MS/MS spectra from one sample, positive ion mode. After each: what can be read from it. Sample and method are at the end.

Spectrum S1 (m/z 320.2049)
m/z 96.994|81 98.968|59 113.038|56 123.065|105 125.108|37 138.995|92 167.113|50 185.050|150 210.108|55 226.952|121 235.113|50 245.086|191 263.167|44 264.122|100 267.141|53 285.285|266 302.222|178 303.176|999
Tentative composition C15H30NO6+. This scan alone may not settle the call. tR 4.6 min.

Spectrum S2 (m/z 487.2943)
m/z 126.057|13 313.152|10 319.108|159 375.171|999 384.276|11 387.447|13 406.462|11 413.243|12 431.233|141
Tentatively CC(C)(C)c1cc2c(c(C(C)(C)C)c1)OP(=O)(O)Oc1c(cc(C(C)(C)C)cc1C(C)(C)C)C2 (C29H43O4P, [M+H]+). Class: Organic phosphoric acids and derivatives. tR 4.7 min.
Chance of each structure for C29H43O4P [M+H]+: CC(C)(C)c1cc2c(c(C(C)(C)C)c1)OP(=O)(O)Oc1c(cc(C(C)(C)C)cc1C(C)(C)C)C2, p=52% | CC(C)(C)c1ccc2c(C(C)(C)C)c1Cc1c(C(C)(C)C)ccc(c1C(C)(C)C)OP(=O)(O)O2, p=4% | COP1(=O)Oc2c(cc(C(C)(C)C)cc2C(C)(C)C)-c2cc(C(C)(C)C)cc(C(C)(C)C)c2O1, p=4% | CC(C)(C)c1cc2c(c(C(C)(C)C)c1)Cc1c(cc(C(C)(C)C)cc1C(C)(C)C)OP(=O)(O)O2, p=4% | not listed, p=36%
Peak formulas, by exact mass: 431.233 = C25H36O4P+ loss of C4H8 | 375.171 = C21H28O4P+ loss of C8H16 | 319.108 = C17H20O4P+ loss of C12H24

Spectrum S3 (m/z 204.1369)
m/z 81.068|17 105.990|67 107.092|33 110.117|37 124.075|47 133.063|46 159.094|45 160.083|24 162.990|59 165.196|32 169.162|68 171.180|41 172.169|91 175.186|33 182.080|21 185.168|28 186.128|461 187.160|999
Tentative composition C13H18NO+. Some main peaks are unassigned, so the spectrum may be mixed. tR 4.7 min.

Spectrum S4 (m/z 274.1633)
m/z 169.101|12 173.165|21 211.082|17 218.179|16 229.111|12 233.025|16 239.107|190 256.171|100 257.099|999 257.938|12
The ion is C13H24NO5+. This scan alone may not settle the call. Some main peaks are unassigned, so the spectrum may be mixed. tR 4.8 min.

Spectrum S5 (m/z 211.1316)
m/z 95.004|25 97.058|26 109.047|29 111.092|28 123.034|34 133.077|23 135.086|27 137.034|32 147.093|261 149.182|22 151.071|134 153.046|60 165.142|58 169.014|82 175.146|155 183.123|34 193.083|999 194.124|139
The ion is C12H19O3+. This scan alone may not settle the call. Some main peaks are unassigned, so the spectrum may be mixed. tR 4.8 min.

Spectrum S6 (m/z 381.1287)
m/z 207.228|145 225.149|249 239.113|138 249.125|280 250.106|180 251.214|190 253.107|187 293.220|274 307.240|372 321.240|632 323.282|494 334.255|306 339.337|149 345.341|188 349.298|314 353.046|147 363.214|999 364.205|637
Tentative composition C20H22NaO6+. tR 4.9 min.

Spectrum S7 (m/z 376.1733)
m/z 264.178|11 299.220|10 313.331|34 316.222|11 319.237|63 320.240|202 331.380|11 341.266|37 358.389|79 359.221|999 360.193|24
Tentative composition C20H26NO6+. This scan alone may not settle the call. Some main peaks are unassigned, so the spectrum may be mixed. tR 4.9 min.

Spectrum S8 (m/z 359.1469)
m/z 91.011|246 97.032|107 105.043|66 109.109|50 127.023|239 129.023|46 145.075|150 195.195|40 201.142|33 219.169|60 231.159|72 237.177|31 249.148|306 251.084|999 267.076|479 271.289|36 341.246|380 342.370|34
The ion is C20H23O6+. This scan alone may not settle the call. Some main peaks are unassigned, so the spectrum may be mixed. tR 4.9 min.

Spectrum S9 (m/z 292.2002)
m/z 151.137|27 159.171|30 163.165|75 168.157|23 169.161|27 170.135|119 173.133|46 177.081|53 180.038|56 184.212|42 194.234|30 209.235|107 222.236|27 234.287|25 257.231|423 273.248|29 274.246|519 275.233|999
Tentative composition C16H26N3O2+. This scan alone may not settle the call. Some main peaks are unassigned, so the spectrum may be mixed. tR 4.9 min.

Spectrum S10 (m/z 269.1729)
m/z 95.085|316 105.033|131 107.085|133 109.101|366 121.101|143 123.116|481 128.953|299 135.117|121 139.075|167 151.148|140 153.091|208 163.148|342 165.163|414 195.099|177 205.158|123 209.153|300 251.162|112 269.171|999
Mass differences fit C2H4O2 to 209.153, CH2O2 + H2O to 205.158, C6H10O4 to 123.116. Low-mass fragments fit 165.163 C12H21+, 163.148 C12H19+, 151.148 C11H19+, 135.117 C10H15+, 123.116 C9H15+, 121.101 C9H13+, 109.101 C8H13+, 107.085 C8H11+, 95.085 C7H11+. tR 4.9 min.

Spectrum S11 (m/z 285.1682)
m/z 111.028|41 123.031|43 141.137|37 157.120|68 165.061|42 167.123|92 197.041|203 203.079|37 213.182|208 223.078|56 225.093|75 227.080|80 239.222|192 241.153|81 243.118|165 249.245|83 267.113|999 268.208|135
Tentative composition C15H25O5+. This scan alone may not settle the call. Some main peaks are unassigned, so the spectrum may be mixed. tR 5.0 min.

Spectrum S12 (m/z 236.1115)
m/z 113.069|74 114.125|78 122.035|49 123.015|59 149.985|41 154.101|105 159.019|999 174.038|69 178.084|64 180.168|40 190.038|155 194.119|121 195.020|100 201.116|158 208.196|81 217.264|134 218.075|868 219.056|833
Tentative composition C9H18NO6+. This scan alone may not settle the call. Some main peaks are unassigned, so the spectrum may be mixed. tR 5.1 min.

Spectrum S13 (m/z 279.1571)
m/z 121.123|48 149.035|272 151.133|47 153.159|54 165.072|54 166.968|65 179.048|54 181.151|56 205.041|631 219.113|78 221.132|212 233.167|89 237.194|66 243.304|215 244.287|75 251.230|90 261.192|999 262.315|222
The ion is C16H23O4+. This scan alone may not settle the call. Some main peaks are unassigned, so the spectrum may be mixed. tR 5.1 min.

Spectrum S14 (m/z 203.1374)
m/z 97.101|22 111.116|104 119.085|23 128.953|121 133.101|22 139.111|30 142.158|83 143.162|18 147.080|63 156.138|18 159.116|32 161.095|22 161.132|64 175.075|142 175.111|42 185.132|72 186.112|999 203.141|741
Formula candidates: C9H19N2O3+ (score 0.88, explains 42%). Under C9H19N2O3+: peaks explained: 186.112 C9H16NO3+, 111.116 C8H15+. Mass differences fit NH3 to 186.112. tR 5.2 min.

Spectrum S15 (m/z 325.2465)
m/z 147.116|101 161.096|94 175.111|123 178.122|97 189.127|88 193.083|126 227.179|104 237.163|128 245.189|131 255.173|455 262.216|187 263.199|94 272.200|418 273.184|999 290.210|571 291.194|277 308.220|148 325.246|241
Tentative composition C18H33N2O3+. This scan alone may not settle the call. tR 5.3 min.

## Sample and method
Sample origin: Homo sapiens
Instrument: LTQ Orbitrap Velos
Study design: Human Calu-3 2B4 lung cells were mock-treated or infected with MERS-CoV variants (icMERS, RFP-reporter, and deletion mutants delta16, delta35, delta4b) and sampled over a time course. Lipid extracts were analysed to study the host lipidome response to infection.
Time: 7 hours
Treatment: MERS-CoV expressing RFP infection
Material: Calu-3 2B4 cells
Method: lipidomics, positive mode
Dataset: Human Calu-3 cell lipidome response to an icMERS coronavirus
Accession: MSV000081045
